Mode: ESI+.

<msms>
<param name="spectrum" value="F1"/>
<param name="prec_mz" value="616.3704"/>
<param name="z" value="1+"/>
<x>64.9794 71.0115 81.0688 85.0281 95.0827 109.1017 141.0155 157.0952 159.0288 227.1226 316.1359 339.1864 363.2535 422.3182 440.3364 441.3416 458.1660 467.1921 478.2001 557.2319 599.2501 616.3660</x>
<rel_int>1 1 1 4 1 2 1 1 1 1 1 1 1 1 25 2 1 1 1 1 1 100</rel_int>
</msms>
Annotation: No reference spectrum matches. No formula scored well. Precursor loses C6H8O6 to 440.3364. Low-mass fragments fit 85.0281 C4H5O2+.

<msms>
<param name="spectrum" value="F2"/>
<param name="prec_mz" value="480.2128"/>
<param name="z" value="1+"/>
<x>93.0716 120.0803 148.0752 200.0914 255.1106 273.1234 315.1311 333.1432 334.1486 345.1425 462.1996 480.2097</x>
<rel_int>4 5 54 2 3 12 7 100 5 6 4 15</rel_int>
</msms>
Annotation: Best ion formula, uncertain: C26H30N3O6+. (p = 0.64).

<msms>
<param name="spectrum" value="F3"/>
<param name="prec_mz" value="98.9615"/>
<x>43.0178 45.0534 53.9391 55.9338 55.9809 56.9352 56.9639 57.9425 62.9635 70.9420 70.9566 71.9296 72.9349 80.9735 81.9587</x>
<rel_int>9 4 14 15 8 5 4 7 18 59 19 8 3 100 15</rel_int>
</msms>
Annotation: Likely inorganic or metal-containing ion. (p = 0.80).

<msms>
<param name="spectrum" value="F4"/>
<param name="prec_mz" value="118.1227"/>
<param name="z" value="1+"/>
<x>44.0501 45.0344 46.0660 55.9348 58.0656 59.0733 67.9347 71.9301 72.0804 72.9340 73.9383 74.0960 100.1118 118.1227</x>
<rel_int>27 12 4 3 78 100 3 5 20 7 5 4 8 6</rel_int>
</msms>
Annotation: [M+H]+ of C6H15NO, probably N,N-Diethylethanolamine, CCN(CC)CCO. (p = 0.80).
Possible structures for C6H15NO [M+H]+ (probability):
  N,N-Diethylethanolamine, CCN(CC)CCO 0.80
  other 0.20

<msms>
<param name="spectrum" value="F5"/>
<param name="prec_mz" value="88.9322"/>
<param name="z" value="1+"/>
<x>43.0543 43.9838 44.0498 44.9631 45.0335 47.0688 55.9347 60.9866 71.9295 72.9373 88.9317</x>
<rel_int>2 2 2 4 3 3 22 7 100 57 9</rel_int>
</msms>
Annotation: Likely inorganic or metal-containing ion. (p = 0.80).

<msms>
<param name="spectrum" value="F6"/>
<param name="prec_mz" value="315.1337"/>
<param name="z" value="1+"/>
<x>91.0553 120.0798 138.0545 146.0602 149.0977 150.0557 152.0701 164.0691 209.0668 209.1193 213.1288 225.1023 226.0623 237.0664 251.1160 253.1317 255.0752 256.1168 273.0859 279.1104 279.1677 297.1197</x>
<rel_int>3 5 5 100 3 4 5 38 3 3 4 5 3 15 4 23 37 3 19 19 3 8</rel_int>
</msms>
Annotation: C17H19N2O4+; most likely C17H18N2O4 as [M+H]+. No structure assigned. (p = 0.82).

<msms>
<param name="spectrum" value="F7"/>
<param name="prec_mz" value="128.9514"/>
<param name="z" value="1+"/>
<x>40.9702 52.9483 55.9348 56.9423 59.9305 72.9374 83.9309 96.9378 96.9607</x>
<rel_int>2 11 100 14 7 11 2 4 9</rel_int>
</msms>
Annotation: Likely inorganic or metal-containing ion. (p = 0.80).

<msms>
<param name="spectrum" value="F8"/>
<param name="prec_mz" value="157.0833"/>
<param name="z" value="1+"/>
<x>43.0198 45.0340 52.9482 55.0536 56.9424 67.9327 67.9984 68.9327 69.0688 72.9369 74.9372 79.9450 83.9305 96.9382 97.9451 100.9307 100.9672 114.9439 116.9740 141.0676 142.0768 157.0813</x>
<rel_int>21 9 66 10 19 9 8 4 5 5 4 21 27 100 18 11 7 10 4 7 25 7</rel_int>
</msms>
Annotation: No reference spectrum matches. No formula scored well. Low-mass fragments fit 55.0536 C4H7+, 45.0340 C2H5O+.

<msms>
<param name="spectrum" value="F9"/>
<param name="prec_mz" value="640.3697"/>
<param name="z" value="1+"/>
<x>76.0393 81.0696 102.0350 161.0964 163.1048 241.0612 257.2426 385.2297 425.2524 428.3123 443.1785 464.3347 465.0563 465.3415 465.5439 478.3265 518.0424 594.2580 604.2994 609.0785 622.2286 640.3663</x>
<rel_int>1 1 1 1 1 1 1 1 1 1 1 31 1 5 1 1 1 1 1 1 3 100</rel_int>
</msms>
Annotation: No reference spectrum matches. Formula candidates: C33H54NO11+ (60% of fragment height).

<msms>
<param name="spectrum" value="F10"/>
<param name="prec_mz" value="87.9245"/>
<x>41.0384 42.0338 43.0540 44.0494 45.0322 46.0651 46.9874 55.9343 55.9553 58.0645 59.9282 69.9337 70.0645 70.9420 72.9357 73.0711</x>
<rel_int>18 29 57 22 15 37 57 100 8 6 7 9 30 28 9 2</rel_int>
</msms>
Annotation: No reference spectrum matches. No formula scored well.

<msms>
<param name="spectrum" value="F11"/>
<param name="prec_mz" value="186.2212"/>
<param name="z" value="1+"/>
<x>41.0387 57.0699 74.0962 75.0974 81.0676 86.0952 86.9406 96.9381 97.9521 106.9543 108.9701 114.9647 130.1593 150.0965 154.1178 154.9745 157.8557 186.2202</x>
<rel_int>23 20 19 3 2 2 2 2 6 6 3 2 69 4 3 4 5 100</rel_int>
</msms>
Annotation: Best ion formula, uncertain: C12H28N+. The call may need more than this one scan. (p = 0.84).

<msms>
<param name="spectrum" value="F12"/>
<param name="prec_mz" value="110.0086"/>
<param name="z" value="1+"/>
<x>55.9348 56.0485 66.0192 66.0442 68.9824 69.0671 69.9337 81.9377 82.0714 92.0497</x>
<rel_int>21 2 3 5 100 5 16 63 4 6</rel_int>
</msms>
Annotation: Likely inorganic or metal-containing ion. (p = 0.80).

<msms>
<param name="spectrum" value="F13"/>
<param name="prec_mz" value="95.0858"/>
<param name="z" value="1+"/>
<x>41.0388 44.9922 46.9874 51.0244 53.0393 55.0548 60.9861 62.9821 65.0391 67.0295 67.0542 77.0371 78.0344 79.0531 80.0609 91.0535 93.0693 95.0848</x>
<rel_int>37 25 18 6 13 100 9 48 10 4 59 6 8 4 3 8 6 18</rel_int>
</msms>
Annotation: Best ion formula, uncertain: C7H11+. The call may need more than this one scan. (p = 0.80).

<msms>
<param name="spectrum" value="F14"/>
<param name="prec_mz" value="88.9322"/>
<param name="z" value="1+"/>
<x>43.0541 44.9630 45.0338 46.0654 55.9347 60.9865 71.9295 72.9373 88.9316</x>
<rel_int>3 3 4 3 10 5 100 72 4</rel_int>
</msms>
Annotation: Likely inorganic or metal-containing ion. (p = 0.80).

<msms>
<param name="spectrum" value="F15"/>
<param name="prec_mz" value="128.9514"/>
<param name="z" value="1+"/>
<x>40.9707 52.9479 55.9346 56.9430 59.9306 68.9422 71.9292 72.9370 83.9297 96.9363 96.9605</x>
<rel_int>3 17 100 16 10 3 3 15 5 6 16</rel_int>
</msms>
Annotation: Likely inorganic or metal-containing ion. (p = 0.80).

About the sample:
Organism or sample type: Homo sapiens
Acquired on: 6545 Q-TOF LC/MS
Title: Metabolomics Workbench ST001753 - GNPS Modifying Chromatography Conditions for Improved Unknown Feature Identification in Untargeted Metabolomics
Tags: GNPS
